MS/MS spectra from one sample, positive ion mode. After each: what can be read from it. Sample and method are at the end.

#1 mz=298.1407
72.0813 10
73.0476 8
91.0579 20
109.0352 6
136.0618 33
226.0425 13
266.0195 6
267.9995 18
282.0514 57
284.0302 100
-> By mass alone: 136.0618 C5H6N5+, 72.0813 C4H10N+. Commonly read as 136.0618 (protonated adenine), though other structures fit. Retention 2.8 min.

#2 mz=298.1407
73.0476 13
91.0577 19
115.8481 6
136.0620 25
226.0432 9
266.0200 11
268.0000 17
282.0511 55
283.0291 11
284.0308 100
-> By mass alone: 136.0620 C5H6N5+. Commonly read as 136.0620 (protonated adenine), though other structures fit. Retention 2.8 min.

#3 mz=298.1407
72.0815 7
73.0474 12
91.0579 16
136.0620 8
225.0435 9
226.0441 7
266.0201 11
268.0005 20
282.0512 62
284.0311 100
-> By mass alone: 136.0620 C5H6N5+, 72.0815 C4H10N+. Retention 2.8 min.

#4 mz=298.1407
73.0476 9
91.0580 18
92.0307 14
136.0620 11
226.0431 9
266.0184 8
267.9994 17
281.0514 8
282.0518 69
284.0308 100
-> By mass alone: 136.0620 C5H6N5+. Retention 2.8 min.

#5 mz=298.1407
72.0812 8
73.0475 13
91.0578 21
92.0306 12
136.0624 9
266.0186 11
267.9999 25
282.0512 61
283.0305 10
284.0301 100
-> By mass alone: 136.0624 C5H6N5+, 72.0812 C4H10N+. Retention 2.8 min.

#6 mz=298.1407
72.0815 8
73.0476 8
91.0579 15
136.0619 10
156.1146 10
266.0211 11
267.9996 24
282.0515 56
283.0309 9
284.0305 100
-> By mass alone: 136.0619 C5H6N5+, 72.0815 C4H10N+. Retention 2.8 min.

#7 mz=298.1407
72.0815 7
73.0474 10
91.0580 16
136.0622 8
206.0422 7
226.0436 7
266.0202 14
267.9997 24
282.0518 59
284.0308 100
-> By mass alone: 136.0622 C5H6N5+, 72.0815 C4H10N+. Retention 2.8 min.

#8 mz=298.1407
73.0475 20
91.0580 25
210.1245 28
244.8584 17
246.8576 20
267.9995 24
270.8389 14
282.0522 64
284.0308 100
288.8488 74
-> Unassigned. Retention 2.9 min.

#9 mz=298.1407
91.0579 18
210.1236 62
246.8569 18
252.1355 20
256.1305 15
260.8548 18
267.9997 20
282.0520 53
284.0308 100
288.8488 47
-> Losses from the precursor: C2H2O to 256.1305, CH2O2 to 252.1355. Retention 2.9 min.

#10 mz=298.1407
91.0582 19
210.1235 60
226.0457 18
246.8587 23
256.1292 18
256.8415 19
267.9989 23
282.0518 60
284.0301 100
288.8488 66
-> Unknown. Retention 2.9 min.

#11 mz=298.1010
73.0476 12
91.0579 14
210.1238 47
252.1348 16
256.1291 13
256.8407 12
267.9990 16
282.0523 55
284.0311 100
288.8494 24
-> No confident match or formula. Retention 2.9 min.

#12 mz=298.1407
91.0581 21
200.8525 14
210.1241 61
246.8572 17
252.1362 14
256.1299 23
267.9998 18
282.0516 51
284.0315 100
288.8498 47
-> Losses from the precursor: C2H2O to 256.1299, CH2O2 to 252.1362. Retention 3.0 min.

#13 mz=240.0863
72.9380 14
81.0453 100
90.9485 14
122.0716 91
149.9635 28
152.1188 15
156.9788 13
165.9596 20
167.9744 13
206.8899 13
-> By mass alone: 122.0716 C6H8N3+, 81.0453 C4H5N2+. Retention 3.0 min.

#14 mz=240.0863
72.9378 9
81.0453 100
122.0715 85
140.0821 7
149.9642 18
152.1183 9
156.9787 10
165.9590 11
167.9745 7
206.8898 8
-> By mass alone: 122.0715 C6H8N3+, 81.0453 C4H5N2+. Retention 3.0 min.

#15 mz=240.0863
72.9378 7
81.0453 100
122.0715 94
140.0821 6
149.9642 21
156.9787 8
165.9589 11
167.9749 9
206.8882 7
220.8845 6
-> By mass alone: 122.0715 C6H8N3+, 81.0453 C4H5N2+. Retention 3.0 min.

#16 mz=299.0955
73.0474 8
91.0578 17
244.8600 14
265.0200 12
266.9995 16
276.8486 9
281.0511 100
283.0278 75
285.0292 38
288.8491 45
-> Likely siloxane background ion. Confidence 0.95. Retention 3.0 min.

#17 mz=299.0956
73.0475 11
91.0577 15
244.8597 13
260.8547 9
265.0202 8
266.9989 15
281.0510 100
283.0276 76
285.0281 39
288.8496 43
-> Likely siloxane background ion. Confidence 0.95. Retention 3.0 min.

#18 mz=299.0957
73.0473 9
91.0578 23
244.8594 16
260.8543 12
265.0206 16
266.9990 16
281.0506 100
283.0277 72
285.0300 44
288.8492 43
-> Likely siloxane background ion. Confidence 0.95. Retention 3.0 min.

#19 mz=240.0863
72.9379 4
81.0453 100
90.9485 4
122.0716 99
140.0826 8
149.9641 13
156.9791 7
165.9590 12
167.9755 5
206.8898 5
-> By mass alone: 122.0716 C6H8N3+, 81.0453 C4H5N2+. Retention 3.0 min.

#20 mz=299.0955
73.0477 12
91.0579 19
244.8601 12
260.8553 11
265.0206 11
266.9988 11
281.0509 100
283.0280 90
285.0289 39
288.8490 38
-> Likely siloxane background ion. Confidence 0.95. Retention 3.0 min.

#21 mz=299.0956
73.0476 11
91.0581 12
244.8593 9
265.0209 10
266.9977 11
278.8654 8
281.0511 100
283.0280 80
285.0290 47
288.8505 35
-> Likely siloxane background ion. Confidence 0.95. Retention 3.0 min.

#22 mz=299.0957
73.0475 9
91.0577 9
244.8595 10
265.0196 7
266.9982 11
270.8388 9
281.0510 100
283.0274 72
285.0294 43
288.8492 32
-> Likely siloxane background ion. Confidence 0.95. Retention 3.0 min.

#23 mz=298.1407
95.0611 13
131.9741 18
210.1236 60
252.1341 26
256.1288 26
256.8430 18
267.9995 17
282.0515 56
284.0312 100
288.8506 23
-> Losses from the precursor: C8H13NO5 to 95.0611. By mass alone: 95.0611 C5H7N2+. Retention 3.0 min.

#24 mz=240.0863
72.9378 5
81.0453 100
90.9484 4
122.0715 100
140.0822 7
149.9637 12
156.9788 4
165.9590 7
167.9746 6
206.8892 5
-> By mass alone: 122.0715 C6H8N3+, 81.0453 C4H5N2+. Retention 3.0 min.

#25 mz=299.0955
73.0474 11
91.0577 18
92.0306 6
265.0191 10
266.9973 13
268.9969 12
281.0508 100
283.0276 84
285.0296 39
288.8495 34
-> Likely siloxane background ion. Confidence 0.95. Retention 3.0 min.

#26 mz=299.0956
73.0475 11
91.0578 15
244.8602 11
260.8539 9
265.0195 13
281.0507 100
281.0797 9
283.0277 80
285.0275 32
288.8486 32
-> Likely siloxane background ion. Confidence 0.95. Retention 3.0 min.

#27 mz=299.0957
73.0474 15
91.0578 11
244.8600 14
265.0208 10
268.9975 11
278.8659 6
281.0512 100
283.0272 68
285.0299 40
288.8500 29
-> Likely siloxane background ion. Confidence 0.95. Retention 3.0 min.

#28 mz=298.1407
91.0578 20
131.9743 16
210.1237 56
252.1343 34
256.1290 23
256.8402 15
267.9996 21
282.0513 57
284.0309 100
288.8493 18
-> Unknown. Retention 3.0 min.

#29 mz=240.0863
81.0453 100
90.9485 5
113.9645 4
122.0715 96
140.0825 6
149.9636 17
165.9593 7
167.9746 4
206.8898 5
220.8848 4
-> By mass alone: 122.0715 C6H8N3+, 81.0453 C4H5N2+. Retention 3.0 min.

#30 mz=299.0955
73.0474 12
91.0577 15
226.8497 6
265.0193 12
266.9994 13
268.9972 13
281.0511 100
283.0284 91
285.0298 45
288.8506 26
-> Likely siloxane background ion. Confidence 0.95. Retention 3.0 min.

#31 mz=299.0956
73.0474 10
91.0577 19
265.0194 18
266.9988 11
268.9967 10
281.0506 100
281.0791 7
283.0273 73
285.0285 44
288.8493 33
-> Likely siloxane background ion. Confidence 0.95. Retention 3.0 min.

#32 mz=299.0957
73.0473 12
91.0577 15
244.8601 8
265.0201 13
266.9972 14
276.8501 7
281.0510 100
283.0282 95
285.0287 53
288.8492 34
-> Likely siloxane background ion. Confidence 0.95. Retention 3.1 min.

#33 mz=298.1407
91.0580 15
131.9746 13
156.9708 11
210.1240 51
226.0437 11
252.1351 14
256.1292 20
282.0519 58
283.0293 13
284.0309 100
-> Losses from the precursor: CH2O2 to 252.1351. Retention 3.1 min.

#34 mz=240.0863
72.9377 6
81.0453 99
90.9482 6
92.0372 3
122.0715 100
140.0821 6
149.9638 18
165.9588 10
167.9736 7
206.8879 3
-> By mass alone: 122.0715 C6H8N3+, 81.0453 C4H5N2+. Retention 3.1 min.

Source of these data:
Organism: Caenorhabditis elegans
Instrument: Q Exactive HF
Study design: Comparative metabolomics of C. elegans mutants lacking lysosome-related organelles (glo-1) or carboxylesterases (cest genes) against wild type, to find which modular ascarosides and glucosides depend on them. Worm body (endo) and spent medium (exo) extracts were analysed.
Run details: method: MS2 acquisition: prm; genotype: wild type (N2); material: worm body (endo-metabolome)
Data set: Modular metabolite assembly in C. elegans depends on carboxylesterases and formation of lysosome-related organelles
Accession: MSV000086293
